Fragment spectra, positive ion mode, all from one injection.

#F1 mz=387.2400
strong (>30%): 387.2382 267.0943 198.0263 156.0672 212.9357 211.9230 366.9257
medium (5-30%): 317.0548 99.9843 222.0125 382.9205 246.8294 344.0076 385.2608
Tentative composition C20H35O7+. May be an in-source fragment. Some main peaks are unassigned, so the spectrum may be mixed. tR 3.6 min.

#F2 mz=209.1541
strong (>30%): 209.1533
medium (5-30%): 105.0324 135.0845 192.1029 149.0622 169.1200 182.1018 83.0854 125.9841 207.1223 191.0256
Tentative composition C13H21O2+. This scan alone may not settle the call. tR 4.6 min.

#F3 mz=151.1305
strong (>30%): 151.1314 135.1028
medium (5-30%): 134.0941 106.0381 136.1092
Tentative composition C10H16N+. What was isolated is the M+1 isotope of that ion. tR 5.0 min.

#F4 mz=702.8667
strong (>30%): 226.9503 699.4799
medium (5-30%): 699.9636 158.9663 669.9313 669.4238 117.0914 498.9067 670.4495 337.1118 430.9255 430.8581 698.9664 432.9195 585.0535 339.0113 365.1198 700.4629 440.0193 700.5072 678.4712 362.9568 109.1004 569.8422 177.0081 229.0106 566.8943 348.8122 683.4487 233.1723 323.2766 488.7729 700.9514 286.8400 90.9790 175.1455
By mass alone: 117.0914 C6H13O2+, 109.1004 C8H13+. tR 8.3 min.

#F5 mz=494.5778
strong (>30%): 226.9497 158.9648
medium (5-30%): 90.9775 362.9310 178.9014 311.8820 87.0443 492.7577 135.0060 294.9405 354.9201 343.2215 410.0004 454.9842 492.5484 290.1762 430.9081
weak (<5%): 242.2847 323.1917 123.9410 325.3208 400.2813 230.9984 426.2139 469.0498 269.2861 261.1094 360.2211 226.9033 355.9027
Reads as inorganic or metal-containing ion. tR 10.6 min.

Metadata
Mass spectrometer: maXis
Study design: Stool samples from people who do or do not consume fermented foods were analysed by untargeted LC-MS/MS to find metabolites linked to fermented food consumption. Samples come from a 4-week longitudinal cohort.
Run type: blank
Title: Danone fermentation study
Keywords: fecal, fermentation, fermented foods
Accession: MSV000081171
